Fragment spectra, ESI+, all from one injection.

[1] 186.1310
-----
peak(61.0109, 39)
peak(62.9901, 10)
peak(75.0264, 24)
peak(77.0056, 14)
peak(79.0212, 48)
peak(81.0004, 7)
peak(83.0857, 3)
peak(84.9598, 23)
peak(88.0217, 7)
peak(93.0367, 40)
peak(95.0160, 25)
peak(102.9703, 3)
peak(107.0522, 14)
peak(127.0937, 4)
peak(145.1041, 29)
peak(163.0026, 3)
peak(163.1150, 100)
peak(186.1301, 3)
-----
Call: Tentative composition C10H20NS+. May be an in-source fragment. Some main peaks are unassigned, so the spectrum may be mixed. Elutes at 3.6 min.

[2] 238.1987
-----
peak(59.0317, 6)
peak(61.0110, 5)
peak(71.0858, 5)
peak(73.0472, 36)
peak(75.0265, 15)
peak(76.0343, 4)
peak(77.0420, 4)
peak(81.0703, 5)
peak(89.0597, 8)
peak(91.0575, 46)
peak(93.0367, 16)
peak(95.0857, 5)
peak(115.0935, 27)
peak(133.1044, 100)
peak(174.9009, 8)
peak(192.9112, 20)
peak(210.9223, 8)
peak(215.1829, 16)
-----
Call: No confident formula. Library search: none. Elutes at 7.2 min.

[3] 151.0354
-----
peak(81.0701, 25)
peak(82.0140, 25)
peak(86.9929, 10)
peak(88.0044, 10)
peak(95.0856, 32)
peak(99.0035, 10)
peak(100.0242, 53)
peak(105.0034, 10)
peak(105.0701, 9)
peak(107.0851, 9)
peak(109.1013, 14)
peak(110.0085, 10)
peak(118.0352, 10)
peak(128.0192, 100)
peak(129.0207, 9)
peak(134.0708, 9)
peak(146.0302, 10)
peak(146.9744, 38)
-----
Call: Likely magnesium adduct ion: MgC5H7N2O2+. Estimated probability 0.69. Elutes at 4.5 min.

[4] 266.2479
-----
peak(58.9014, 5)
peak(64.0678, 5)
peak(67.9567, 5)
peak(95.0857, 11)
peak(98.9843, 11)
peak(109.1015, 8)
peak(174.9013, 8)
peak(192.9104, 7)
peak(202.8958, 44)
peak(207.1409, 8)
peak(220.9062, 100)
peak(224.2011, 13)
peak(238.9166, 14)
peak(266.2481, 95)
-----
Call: Precursor loses C3H6 to 224.2011. No confident formula. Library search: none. Elutes at 6.1 min.

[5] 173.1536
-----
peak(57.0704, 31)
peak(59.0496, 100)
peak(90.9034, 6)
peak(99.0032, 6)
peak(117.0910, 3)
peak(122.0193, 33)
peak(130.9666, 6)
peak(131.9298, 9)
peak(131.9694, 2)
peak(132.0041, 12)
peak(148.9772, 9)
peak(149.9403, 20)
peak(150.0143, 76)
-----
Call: [M+H]+ of C10H20O2; best candidate, uncertain: Heptanal propyleneglycol acetal, CCCCCCC1OCC(C)O1. Some main peaks are unassigned, so the spectrum may be mixed. Elutes at 4.7 min.

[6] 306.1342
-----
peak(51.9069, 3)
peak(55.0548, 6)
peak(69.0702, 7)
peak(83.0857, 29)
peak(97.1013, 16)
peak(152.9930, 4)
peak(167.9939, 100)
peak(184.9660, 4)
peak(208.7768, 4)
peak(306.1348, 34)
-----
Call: Tentative composition C17H24NS2+. Estimated probability 0.51. Elutes at 4.4 min.

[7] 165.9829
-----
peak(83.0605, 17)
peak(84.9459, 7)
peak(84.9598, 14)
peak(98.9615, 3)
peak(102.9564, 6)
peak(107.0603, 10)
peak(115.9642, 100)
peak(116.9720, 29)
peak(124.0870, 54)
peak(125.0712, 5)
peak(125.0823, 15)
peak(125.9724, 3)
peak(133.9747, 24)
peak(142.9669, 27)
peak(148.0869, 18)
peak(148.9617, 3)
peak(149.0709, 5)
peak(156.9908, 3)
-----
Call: Likely inorganic or metal-containing ion. Estimated probability 0.80. Elutes at 9.0 min.

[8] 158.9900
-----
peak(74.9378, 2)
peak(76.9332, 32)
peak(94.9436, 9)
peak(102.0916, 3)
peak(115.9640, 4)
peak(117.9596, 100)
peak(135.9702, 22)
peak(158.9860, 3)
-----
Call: Likely inorganic or metal-containing ion. Estimated probability 0.80. Elutes at 7.9 min.

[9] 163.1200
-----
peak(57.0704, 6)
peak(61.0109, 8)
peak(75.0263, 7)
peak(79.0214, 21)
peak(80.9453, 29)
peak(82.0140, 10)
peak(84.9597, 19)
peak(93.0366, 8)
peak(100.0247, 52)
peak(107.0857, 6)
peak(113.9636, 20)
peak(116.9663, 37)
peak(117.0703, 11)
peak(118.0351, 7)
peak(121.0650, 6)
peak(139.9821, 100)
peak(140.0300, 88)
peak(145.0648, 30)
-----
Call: No confident formula. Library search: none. Elutes at 3.7 min.

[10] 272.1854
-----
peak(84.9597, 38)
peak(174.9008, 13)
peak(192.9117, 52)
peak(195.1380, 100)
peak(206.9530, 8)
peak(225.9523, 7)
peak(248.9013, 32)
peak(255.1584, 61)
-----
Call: Precursor loses NH3 to 255.1584. Tentative composition C14H26NO4+. This ion alone may not settle the call. Estimated probability 0.88. Elutes at 4.8 min.

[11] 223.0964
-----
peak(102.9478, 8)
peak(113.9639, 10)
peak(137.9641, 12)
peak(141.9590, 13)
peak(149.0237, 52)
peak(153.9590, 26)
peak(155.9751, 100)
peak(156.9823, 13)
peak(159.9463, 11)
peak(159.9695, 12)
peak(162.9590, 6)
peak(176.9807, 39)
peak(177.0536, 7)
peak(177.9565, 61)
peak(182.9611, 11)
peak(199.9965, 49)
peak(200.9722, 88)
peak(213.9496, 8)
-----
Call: Tentative composition C12H15O4+. This ion alone may not settle the call. Some main peaks are unassigned, so the spectrum may be mixed. Elutes at 5.0 min.

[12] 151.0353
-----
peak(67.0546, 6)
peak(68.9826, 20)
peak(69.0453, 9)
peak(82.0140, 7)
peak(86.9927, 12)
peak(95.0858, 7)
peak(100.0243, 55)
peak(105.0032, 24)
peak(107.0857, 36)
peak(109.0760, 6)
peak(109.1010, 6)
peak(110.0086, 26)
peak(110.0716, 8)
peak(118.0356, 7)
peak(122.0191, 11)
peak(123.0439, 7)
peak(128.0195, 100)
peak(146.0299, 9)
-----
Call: Likely magnesium adduct ion: MgC5H7N2O2+. Estimated probability 0.79. Elutes at 4.0 min.

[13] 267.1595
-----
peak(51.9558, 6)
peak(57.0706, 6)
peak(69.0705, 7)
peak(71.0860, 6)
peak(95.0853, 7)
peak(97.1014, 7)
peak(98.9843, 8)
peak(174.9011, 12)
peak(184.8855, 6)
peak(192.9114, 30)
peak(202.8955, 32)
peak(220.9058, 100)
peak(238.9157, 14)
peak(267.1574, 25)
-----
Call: Likely inorganic or metal-containing ion. Estimated probability 0.80. Elutes at 6.4 min.

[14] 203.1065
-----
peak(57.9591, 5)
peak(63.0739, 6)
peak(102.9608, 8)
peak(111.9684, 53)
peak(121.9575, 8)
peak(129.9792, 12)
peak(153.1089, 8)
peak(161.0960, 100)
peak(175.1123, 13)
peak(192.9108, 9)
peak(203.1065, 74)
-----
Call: Precursor loses CO to 175.1123, C2H2O to 161.0960. Composition C13H15O2+; not identified further. This scan alone may not settle the call. Estimated probability 0.97. Elutes at 6.4 min.

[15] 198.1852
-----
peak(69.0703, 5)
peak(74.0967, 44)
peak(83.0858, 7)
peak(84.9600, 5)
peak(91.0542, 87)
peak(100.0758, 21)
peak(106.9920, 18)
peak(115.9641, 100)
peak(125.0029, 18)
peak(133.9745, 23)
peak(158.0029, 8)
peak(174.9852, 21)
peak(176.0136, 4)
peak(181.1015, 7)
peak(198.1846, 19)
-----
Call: Tentative composition C12H24NO+. Some main peaks are unassigned, so the spectrum may be mixed. Elutes at 4.3 min.

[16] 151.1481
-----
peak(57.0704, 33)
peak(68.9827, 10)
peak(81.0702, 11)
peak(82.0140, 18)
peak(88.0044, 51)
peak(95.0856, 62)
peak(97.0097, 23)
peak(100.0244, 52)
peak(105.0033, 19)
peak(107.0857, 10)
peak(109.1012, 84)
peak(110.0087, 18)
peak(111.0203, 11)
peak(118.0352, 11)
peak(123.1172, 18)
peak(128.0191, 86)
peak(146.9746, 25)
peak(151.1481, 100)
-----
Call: Precursor loses C2H4 to 123.1172, C3H6 to 109.1012, C4H8 to 95.0856. Tentative composition C11H19+. Elutes at 4.8 min.

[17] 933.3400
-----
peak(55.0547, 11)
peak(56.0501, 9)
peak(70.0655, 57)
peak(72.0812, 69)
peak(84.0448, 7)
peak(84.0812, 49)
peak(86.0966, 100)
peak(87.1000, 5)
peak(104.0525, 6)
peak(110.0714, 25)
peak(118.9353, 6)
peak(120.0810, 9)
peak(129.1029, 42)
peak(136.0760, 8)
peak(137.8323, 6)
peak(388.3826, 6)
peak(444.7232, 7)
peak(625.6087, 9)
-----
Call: No confident formula. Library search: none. Elutes at 5.5 min.

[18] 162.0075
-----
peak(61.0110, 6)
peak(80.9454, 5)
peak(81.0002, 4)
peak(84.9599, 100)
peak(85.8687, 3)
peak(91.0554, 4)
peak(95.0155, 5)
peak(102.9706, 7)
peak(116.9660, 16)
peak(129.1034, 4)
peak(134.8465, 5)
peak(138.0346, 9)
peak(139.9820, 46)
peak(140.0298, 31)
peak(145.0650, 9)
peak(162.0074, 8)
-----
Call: Likely inorganic or metal-containing ion. Estimated probability 0.80. Elutes at 3.8 min.

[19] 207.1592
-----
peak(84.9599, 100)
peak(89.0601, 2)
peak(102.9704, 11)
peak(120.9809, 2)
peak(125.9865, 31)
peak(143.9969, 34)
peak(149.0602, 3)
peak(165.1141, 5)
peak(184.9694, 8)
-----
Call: Tentative composition C10H23O4+. This spectrum alone may not be enough to confirm it. Some main peaks are unassigned, so the spectrum may be mixed. Elutes at 3.3 min.

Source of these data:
Acquired on: Q Exactive
Sample: run type: blank
Study: ABX 3D Mouse Plates 22-28
Accession: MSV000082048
